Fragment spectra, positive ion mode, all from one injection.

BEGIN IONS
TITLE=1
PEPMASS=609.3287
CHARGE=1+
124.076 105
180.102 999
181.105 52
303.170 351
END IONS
Ion C33H45N4O7+, likely [M+H]+ of C33H44N4O7; structure open. Class: Tetrapyrroles and derivatives. Estimated probability 0.87. Retention 249 s.
Ranked candidates for C33H44N4O7 [M+H]+: CCC1=C(C)C(Cc2[nH]c(Cc3[nH]c(CC4NC(=O)C(C)=C4CCO)c(C)c3CCC(=O)O)c(CCC(=O)O)c2C)NC1=O 0.30; CC=C1C(=O)NC(Cc2[nH]c(Cc3[nH]c(=CC4NC(=O)C(C)C4CC)c(=CO)c3CCC(=O)O)c(CCC(=O)O)c2C)C1C 0.04; CCC1C(=O)NC(Cc2[nH]c(Cc3[nH]c(C=C4NC(=O)C(C)C4CC)c(C)c3CCC(=O)O)c(CCC(=O)O)c2C)C1=CO 0.04; none of these 0.62
Peak assignments: m/z 124.076 C7H10NO+; m/z 180.102 C10H14NO2+; m/z 303.170 C17H23N2O3+

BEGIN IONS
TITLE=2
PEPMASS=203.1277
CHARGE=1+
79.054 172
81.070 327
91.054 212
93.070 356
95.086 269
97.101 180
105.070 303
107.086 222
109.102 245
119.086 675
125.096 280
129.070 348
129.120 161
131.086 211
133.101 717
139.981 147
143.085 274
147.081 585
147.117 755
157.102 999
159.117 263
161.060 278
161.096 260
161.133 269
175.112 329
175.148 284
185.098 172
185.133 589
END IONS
Ion C10H19O4+, likely [M+H]+ of C10H18O4; structure open. Retention 248 s.

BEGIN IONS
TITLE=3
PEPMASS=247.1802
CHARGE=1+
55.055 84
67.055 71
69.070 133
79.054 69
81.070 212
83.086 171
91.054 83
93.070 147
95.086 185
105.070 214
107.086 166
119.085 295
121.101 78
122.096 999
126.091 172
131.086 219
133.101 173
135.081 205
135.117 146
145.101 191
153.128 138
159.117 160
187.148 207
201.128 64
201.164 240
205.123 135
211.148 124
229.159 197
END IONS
Candidate ion formulas, none certain: C15H23N2O+, score 0.66. Assuming C15H23N2O+: fragments: 201.128 C14H17O+, 187.148 C14H19+, 159.117 C12H15+, 153.128 C10H17O+, 145.101 C11H13+, 135.117 C10H15+, 135.081 C9H11O+, 133.101 C10H13+, 131.086 C10H11+, 126.091 C7H12NO+, 122.096 C8H12N+, 121.101 C9H13+, 119.085 C9H11+, 107.086 C8H11+, 105.070 C8H9+, 95.086 C7H11+, 93.070 C7H9+, 91.054 C7H7+, 83.086 C6H11+, 81.070 C6H9+, 79.054 C6H7+, 69.070 C5H9+, 67.055 C5H7+, 55.055 C4H7+. Retention 248 s.

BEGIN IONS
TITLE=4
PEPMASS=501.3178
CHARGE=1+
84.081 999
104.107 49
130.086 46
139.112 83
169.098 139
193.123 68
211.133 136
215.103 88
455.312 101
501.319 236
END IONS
Neutral losses: CH2O2 to 455.312. Low-mass fragments fit 139.112 C9H15O+, 84.081 C5H10N+. Candidate ion formulas, none certain: C25H45N2O8+, score 0.41. Retention 249 s.

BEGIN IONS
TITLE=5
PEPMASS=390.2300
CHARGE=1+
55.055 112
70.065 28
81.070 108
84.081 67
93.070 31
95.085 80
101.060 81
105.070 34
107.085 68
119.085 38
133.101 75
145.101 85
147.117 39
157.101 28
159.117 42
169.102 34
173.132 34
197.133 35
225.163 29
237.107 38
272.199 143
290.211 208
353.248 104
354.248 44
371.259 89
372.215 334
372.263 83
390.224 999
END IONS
Low-mass fragments fit 173.132 C13H17+, 169.102 C13H13+, 159.117 C12H15+, 157.101 C12H13+, 147.117 C11H15+, 145.101 C11H13+, 133.101 C10H13+, 119.085 C9H11+, 107.085 C8H11+, 105.070 C8H9+, 101.060 C5H9O2+, 95.085 C7H11+, 93.070 C7H9+, 84.081 C5H10N+, 81.070 C6H9+, 70.065 C4H8N+, 55.055 C4H7+. Retention 250 s.

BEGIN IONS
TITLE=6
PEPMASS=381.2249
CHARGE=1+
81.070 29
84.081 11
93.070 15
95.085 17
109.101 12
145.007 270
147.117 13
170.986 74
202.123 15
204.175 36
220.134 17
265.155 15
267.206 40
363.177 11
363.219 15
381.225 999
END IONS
Low-mass fragments fit 95.085 C7H11+, 93.070 C7H9+, 81.070 C6H9+. Retention 250 s.

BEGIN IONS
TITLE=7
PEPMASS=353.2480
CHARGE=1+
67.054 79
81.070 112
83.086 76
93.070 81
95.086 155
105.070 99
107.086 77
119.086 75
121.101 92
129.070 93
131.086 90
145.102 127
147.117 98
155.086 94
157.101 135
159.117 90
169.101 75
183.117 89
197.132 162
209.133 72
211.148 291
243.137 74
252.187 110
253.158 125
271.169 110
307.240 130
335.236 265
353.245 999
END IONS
Low-mass fragments fit 169.101 C13H13+, 159.117 C12H15+, 157.101 C12H13+, 155.086 C12H11+, 147.117 C11H15+, 145.102 C11H13+, 131.086 C10H11+, 129.070 C10H9+, 121.101 C9H13+, 119.086 C9H11+, 107.086 C8H11+, 105.070 C8H9+, 95.086 C7H11+, 93.070 C7H9+, 83.086 C6H11+, 81.070 C6H9+, 67.054 C5H7+. Retention 248 s.

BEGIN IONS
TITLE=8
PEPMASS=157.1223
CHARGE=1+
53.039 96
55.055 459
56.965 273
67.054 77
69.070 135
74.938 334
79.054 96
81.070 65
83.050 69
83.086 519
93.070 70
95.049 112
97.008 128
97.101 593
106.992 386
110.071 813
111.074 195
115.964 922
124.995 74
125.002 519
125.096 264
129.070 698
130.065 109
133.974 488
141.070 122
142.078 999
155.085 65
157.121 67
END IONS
Ion formula probably C9H17O2+. Retention 249 s.

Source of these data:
Source: Mus musculus
MS platform: Q Exactive
Study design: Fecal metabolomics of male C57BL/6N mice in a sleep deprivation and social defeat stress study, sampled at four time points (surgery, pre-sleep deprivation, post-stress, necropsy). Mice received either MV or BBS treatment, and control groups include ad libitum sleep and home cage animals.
This injection: sleep: ad libitum; treatment: BBS (control); extract: methanol-water (1:1); material: stool; strain: C57BL/6N; time: surgery; method: C18 reverse phase, positive mode, Q Exactive; latitude and longitude as deposited: 42.06 N, 87.67 W
Dataset: ONR Primary - Stool
MassIVE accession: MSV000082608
